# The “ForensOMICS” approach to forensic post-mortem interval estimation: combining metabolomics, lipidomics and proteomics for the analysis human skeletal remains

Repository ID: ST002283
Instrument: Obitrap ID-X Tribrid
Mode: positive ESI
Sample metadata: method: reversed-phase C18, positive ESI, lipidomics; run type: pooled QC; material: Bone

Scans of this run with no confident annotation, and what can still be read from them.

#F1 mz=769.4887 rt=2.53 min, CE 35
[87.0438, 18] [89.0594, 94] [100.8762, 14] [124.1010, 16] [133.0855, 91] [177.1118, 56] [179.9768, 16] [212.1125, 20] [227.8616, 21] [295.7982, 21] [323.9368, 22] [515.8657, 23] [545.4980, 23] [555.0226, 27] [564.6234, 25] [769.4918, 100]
Low-mass fragments fit 133.0855 C6H13O3+, 89.0594 C4H9O2+, 87.0438 C4H7O2+. Possible markers: 133.0855 (polyethylene glycol unit), 89.0594 (polyethylene glycol unit). The spectrum may be mixed.

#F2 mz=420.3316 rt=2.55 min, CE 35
[73.0281, 3] [171.1376, 100] [C10H19O2+]
[M+NH4]+ of C22H42O6; best candidate, uncertain: Triethylene glycol bis(2-ethylhexanoate), CCCCC(CC)C(=O)OCCOCCOCCOC(=O)C(CC)CCCC. Estimated probability 0.60.
Structure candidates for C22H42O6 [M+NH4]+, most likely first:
- Triethylene glycol bis(2-ethylhexanoate), CCCCC(CC)C(=O)OCCOCCOCCOC(=O)C(CC)CCCC: 0.60
- other: 0.40

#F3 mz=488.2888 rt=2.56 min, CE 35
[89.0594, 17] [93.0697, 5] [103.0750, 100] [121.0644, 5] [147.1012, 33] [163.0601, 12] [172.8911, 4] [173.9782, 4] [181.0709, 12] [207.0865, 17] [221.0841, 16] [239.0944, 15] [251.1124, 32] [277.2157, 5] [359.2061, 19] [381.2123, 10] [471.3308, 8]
Low-mass fragments fit 147.1012 C7H15O3+, 103.0750 C5H11O2+, 89.0594 C4H9O2+. Possible markers: 89.0594 (polyethylene glycol unit).

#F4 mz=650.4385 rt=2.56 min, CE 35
[86.0963, 2] [100.1118, 100] [C6H14N+] [111.0802, 3] [114.1275, 10] [C7H16N+] [139.0751, 3] [139.1115, 2] [157.0856, 3] [184.0730, 18] [C5H15NO4P+] [184.1693, 3] [410.3267, 4] [424.3423, 6] [C25H46NO4+]
Ion formula probably C33H65NO9P+. Likely class: Glycerophospholipids. A better scan would help confirm this. Estimated probability 0.83. The spectrum may be mixed.

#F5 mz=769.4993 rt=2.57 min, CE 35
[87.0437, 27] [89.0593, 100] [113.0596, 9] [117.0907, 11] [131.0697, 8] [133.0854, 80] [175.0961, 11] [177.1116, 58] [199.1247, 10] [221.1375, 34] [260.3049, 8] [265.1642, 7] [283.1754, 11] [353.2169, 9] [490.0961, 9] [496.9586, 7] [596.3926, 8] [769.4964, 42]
Low-mass fragments fit 133.0854 C6H13O3+, 131.0697 C6H11O3+, 117.0907 C6H13O2+, 113.0596 C6H9O2+, 89.0593 C4H9O2+, 87.0437 C4H7O2+. Possible markers: 133.0854 (polyethylene glycol unit), 89.0593 (polyethylene glycol unit).

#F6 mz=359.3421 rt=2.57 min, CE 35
[105.0695, 25] [C8H9+] [138.8524, 3] [207.0866, 3] [252.1028, 2] [306.3758, 3] [308.3682, 2] [359.3420, 100] [C24H43N2+ (precursor)]
Ion formula probably C24H43N2+. A better scan would help confirm this. Estimated probability 0.84.
Structure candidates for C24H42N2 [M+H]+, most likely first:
- 1-[(4-methylphenyl)methyl]-4-(10-methylundecyl)piperazine, Cc1ccc(CN2CCN(CCCCCCCCCC(C)C)CC2)cc1: 0.18
- Feclemine, CCN(CC)CC(CN(CC)CC)C(c1ccccc1)C1CCCCC1: 0.03
- other: 0.79

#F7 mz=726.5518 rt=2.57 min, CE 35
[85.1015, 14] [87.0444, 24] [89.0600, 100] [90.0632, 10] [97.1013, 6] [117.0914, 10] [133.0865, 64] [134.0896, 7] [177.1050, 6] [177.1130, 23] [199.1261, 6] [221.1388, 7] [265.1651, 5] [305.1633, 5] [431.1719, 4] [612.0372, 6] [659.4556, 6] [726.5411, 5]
Low-mass fragments fit 97.1013 C7H13+, 89.0600 C4H9O2+, 87.0444 C4H7O2+, 85.1015 C6H13+. Possible markers: 89.0600 (polyethylene glycol unit).

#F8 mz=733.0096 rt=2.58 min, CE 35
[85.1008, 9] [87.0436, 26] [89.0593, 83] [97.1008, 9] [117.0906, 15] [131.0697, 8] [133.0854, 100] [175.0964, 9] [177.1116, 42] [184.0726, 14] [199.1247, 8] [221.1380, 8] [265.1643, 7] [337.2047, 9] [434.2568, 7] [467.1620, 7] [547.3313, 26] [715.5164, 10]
Low-mass fragments fit 133.0854 C6H13O3+, 131.0697 C6H11O3+, 117.0906 C6H13O2+, 97.1008 C7H13+, 89.0593 C4H9O2+, 87.0436 C4H7O2+, 85.1008 C6H13+. Possible markers: 133.0854 (polyethylene glycol unit), 89.0593 (polyethylene glycol unit).
